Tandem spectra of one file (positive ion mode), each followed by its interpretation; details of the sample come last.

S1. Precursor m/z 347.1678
0-5%: [125.060 [C7H9O2+], 154.062 [C8H10O3+•], 170.057 [C8H10O4+•], 194.057, 197.081, 209.080 [C11H13O4+], 221.081]
5-20%: [153.055 [C8H9O3+]]
20-100%: [185.081 [C9H13O4+], 347.167 [C14H28NaO8+ precursor]]
What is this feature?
Best ion formula, uncertain: C14H28NaO8+. This ion alone may not settle the call. Retention time: 128 s.

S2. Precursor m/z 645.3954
0-5%: [79.055 [C6H7+], 91.055 [C7H7+], 105.070 [C8H9+], 111.081 [C7H11O+], 127.112 [C8H15O+], 131.086 [C10H11+], 135.081, 149.096 [C10H13O+], 163.111 [C11H15O+], 173.132 [C13H17+], 189.128 [C13H17O+], 191.105, 199.149 [C15H19+], 227.127 [C12H19O4+], 401.231, 403.250, 485.290 [C29H41O6+], 587.360]
5-20%: [81.070 [C6H9+], 93.070 [C7H9+], 95.049 [C6H7O+], 95.086 [C7H11+], 99.044 [C5H7O2+], 107.086 [C8H11+], 109.065 [C7H9O+], 109.101 [C8H13+], 119.086 [C9H11+], 121.101, 123.081, 125.096, 133.101, 145.102 [C11H13+], 151.112 [C10H15O+], 161.096 [C11H13O+], 627.382]
20-100%: [645.398 [C32H57N2O11+ precursor]]
Annotation?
Best ion formula, uncertain: C32H57N2O11+. This ion alone may not settle the call. Retention time: 326 s.

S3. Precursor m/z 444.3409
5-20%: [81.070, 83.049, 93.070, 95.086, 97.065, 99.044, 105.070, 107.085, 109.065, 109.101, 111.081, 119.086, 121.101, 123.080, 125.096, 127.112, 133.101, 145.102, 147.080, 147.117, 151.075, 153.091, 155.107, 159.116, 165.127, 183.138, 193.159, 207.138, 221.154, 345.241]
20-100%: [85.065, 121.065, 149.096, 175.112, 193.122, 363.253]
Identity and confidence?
Small ions: 165.127 C11H17O+, 159.116 C12H15+, 155.107 C9H15O2+, 149.096 C10H13O+, 147.117 C11H15+, 145.102 C11H13+, 127.112 C8H15O+, 121.065 C8H9O+, 119.086 C9H11+, 111.081 C7H11O+, 109.101 C8H13+, 109.065 C7H9O+, 107.085 C8H11+, 105.070 C8H9+, 99.044 C5H7O2+, 97.065 C6H9O+, 95.086 C7H11+, 93.070 C7H9+, 85.065 C5H9O+, 83.049 C5H7O+, 81.070 C6H9+. Retention time: 339 s.

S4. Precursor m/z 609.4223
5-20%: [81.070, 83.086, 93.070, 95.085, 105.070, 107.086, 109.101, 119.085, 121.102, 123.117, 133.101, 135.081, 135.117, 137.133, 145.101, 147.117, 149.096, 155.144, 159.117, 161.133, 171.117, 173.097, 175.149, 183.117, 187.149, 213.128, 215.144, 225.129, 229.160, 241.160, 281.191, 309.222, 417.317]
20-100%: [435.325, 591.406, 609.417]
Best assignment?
Small ions: 171.117 C13H15+, 161.133 C12H17+, 159.117 C12H15+, 155.144 C10H19O+, 149.096 C10H13O+, 147.117 C11H15+, 145.101 C11H13+, 135.117 C10H15+, 123.117 C9H15+, 119.085 C9H11+, 109.101 C8H13+, 107.086 C8H11+, 105.070 C8H9+, 95.085 C7H11+, 93.070 C7H9+, 83.086 C6H11+, 81.070 C6H9+. Retention time: 388 s.

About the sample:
Organism listed for the study: Homo sapiens
MS platform: Q Exactive
Setting: house
Extract: ethanol
Material: surface swab
Title: Homechem LCMS data
